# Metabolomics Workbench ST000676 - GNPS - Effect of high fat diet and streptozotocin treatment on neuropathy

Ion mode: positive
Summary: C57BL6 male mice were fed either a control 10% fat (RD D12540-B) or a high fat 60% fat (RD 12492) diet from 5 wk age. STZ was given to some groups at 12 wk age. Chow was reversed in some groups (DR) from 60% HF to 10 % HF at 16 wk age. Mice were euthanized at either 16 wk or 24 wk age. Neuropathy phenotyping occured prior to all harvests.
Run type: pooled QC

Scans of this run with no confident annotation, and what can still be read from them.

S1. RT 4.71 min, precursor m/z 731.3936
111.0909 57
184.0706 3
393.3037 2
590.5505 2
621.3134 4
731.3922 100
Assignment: Ion formula probably C41H52N6NaO5+. A better scan would help confirm this.
Ranked candidates for C41H52N6O5 [M+Na]+: Palinavir, CC(C)C(NC(=O)c1ccc2ccccc2n1)C(=O)NC(Cc1ccccc1)C(O)CN1CCC(OCc2ccncc2)CC1C(=O)NC(C)(C)C (0.15); other (0.85)
Peak assignments: 731.3922 precursor; 621.3134 C34H42N6NaO4+; 184.0706 C7H10N3O3+; 111.0909 C6H11N2+

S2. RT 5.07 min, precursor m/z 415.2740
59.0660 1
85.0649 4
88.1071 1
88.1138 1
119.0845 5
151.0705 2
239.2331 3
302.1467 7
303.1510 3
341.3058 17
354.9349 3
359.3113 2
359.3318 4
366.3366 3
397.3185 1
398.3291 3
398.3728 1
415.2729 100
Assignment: Fragments with one fitting formula: 119.0845 C9H11+, 85.0649 C5H9O+. No formula scored well. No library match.

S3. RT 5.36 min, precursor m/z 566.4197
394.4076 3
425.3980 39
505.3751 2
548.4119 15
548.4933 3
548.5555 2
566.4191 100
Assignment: Ion formula probably C29H61NO7P+. A better scan would help confirm this.
Peak assignments: 566.4191 precursor; 425.3980 C27H53O3+

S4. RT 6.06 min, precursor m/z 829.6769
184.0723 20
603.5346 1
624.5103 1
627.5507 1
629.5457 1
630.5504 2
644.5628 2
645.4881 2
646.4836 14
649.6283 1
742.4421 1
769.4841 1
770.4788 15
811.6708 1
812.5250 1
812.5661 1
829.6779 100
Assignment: Ion formula probably C47H94N2O7P+. A better scan would help confirm this.

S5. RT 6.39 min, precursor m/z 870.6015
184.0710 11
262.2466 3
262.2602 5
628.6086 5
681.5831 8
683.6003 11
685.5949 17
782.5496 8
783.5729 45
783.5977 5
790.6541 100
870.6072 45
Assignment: Ion formula probably C49H86NNaO8P+. This ion alone may not settle the call.

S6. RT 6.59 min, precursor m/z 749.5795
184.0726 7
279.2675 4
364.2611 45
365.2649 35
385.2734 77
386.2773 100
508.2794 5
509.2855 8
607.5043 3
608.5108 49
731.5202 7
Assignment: Candidate ion formulas, none certain: C40H82N2O8P+, score 0.42. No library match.

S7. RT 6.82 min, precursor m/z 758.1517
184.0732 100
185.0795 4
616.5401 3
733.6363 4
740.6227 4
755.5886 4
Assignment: Candidate ion formulas, none certain: C41H28NO14+, score 0.22. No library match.

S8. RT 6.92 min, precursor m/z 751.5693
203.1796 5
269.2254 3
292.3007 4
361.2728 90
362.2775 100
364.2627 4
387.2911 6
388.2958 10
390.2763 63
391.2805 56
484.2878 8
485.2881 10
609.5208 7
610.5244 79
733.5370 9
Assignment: Ion formula probably C42H80NaO9+. This ion alone may not settle the call.
Peak assignments: 391.2805 C22H40NaO4+; 390.2763 C24H38O4+•; 361.2728 C23H37O3+; 203.1796 C15H23+

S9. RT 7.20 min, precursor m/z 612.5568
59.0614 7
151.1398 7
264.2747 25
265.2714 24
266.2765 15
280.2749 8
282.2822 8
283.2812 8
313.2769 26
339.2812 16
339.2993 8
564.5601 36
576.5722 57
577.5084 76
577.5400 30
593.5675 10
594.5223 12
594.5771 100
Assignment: Ion formula probably C37H74NO5+.

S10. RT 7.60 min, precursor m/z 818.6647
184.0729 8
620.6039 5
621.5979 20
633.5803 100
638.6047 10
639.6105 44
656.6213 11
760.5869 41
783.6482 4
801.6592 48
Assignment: C46H93NO8P+; most likely C46H92NO8P as [M+H]+. No structure assigned. A better scan would help confirm this.
Peak assignments: 760.5869 C42H83NO8P+ (C4H10 lost); 638.6047 C40H80NO4+; 633.5803 C41H77O4+; 621.5979 C44H77O+; 184.0729 C5H15NO4P+

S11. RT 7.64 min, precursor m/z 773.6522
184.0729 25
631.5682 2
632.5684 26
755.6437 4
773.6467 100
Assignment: Ion formula C44H90N2O6P+; adduct and structure open.
Peak assignments: 773.6467 precursor; 755.6437 C44H88N2O5P+ (H2O lost); 184.0729 C5H15NO4P+

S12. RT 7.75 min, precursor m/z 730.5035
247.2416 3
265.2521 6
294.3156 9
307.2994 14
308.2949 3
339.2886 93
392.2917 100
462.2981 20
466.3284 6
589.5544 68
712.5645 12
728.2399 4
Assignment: Ion formula probably C39H73NO9P+.
Peak assignments: 466.3284 C23H49NO6P+; 462.2981 C23H45NO6P+; 392.2917 C20H43NO4P+; 339.2886 C21H39O3+; 307.2994 C21H39O+; 294.3156 C20H40N+; 265.2521 C18H33O+

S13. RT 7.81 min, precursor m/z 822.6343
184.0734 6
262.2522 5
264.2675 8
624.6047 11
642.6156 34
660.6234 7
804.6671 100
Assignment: Ion formula probably C46H90NNaO7P+. This ion alone may not settle the call.

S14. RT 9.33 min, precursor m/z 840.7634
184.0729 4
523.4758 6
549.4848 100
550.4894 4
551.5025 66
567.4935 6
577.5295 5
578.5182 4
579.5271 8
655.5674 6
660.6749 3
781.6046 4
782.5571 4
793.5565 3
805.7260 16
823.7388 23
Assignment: Ion formula probably C51H102NO7+. A better scan would help confirm this.
Peak assignments: 823.7388 C51H99O7+ (NH3 lost); 805.7260 C51H97O6+ (H2O + NH3 lost); 551.5025 C35H67O4+

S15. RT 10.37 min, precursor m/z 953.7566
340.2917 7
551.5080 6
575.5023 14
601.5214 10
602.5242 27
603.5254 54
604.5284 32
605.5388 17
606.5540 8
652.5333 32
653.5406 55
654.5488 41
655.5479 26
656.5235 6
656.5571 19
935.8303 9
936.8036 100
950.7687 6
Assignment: Ion formula C61H102NaO6+; adduct and structure open. This ion alone may not settle the call.

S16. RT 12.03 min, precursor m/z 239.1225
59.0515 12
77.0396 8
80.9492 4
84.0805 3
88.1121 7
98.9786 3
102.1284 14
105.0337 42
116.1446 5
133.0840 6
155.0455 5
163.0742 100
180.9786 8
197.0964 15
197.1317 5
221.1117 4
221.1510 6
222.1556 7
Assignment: Fragments with one fitting formula: 88.1121 C5H14N+. No formula scored well. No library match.
